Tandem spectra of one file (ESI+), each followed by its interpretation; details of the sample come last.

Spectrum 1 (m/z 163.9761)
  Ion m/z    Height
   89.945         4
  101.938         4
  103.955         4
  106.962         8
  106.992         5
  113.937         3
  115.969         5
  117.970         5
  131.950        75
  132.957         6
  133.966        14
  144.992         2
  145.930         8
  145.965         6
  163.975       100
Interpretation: Likely inorganic or metal-containing ion. Eluted at 22.2 min.

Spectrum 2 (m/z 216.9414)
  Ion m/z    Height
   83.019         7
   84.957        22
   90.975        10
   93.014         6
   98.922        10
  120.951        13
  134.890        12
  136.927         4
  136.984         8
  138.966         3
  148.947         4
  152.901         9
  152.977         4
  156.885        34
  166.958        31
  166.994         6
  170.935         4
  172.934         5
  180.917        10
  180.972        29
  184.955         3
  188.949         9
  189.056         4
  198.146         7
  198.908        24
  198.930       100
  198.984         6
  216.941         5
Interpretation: Likely inorganic or metal-containing ion. A better scan would help confirm this. Eluted at 22.3 min.

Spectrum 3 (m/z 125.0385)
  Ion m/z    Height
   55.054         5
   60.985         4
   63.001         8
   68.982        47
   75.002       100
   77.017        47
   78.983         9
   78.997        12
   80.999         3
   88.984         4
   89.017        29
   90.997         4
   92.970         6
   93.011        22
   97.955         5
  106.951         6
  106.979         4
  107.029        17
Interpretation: Likely aluminium adduct ion: AlC2H10O4+. Eluted at 22.3 min.

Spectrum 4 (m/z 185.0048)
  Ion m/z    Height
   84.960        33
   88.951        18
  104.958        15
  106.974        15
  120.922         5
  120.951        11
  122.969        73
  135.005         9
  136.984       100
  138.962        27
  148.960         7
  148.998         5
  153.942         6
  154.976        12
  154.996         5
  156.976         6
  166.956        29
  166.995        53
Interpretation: Likely inorganic or metal-containing ion. Eluted at 22.3 min.

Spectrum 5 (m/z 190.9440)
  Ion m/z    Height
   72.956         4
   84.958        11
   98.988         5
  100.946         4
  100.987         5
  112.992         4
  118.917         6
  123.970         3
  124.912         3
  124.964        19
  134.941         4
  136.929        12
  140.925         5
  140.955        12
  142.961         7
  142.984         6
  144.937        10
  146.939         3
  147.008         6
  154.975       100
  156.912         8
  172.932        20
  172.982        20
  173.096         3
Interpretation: Likely inorganic or metal-containing ion. Eluted at 22.3 min.

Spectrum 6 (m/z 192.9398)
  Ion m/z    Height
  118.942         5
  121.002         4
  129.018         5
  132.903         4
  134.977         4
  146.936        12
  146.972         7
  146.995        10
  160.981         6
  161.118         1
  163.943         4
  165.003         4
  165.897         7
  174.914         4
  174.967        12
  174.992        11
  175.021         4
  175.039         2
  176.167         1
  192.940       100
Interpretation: Likely inorganic or metal-containing ion. A better scan would help confirm this. Eluted at 22.4 min.

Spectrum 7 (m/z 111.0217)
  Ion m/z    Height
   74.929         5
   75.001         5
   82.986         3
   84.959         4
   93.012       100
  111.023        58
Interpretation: Ion CH7N2O2S+, likely [M+H]+ of CH6N2O2S; structure open. Eluted at 22.4 min.

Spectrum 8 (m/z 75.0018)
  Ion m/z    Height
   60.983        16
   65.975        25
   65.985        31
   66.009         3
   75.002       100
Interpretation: Likely inorganic or metal-containing ion. A better scan would help confirm this. Eluted at 22.4 min.

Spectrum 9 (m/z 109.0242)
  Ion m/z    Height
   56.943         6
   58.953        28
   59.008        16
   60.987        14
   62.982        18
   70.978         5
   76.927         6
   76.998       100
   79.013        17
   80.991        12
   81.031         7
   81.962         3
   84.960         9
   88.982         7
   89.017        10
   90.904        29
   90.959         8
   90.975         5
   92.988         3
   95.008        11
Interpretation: Neutral losses: CH2O to 79.013, CH4O to 76.998, C2H6O to 62.982. Eluted at 22.4 min.

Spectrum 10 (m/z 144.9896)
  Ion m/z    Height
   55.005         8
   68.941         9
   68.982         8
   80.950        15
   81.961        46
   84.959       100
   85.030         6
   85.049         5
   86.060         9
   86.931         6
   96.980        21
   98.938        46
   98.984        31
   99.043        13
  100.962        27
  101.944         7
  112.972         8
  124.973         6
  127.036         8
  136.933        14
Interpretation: Neutral losses: CH2O2 to 98.984. Eluted at 22.5 min.

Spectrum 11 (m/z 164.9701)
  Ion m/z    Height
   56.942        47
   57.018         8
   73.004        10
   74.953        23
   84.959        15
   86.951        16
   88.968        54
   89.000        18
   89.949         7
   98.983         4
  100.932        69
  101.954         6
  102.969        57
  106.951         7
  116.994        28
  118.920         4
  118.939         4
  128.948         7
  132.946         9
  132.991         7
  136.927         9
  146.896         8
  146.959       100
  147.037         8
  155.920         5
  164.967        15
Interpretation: Likely inorganic or metal-containing ion. Eluted at 22.5 min.

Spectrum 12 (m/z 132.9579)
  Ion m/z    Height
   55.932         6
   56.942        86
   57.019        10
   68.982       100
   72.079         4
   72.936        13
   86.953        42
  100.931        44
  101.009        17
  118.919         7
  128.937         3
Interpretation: Likely inorganic or metal-containing ion. Eluted at 22.5 min.

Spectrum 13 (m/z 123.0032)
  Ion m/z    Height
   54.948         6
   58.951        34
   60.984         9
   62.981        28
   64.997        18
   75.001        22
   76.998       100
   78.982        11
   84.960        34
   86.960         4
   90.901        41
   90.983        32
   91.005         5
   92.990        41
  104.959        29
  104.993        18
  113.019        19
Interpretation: Neutral losses: H2O to 104.993, CH2O2 to 76.998, C2H4O2 to 62.981. Eluted at 22.5 min.

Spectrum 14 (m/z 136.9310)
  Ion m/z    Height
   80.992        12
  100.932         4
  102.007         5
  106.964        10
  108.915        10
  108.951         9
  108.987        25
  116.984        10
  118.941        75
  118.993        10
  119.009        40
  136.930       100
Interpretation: Likely inorganic or metal-containing ion. Eluted at 22.6 min.

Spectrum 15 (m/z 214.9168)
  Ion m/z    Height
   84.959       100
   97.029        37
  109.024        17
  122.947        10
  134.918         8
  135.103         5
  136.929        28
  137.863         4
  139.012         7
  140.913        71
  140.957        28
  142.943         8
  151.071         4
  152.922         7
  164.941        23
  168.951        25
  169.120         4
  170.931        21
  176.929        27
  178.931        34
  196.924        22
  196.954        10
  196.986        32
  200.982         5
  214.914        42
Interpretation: Likely inorganic or metal-containing ion. A better scan would help confirm this. Eluted at 22.6 min.

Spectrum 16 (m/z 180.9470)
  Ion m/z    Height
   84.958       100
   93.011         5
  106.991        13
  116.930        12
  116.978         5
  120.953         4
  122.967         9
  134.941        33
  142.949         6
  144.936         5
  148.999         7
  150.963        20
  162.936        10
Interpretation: Likely inorganic or metal-containing ion. Eluted at 22.7 min.

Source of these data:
Sample origin: Mus musculus
Mass spectrometer: 6545 Q-TOF LC/MS
Material: bronchoalveolar lavage fluid
Health: ARDS
Extract: chloroform-methanol-water (1:3:1)
Latitude and longitude as deposited: 40.00 N, 83.02 W
Treatment: ARDS, LPS
Dataset: Untargeted metabolomics of mice BALF (treatment of ARDS with EVs) (POS mode 1E4 1E3)
Tags: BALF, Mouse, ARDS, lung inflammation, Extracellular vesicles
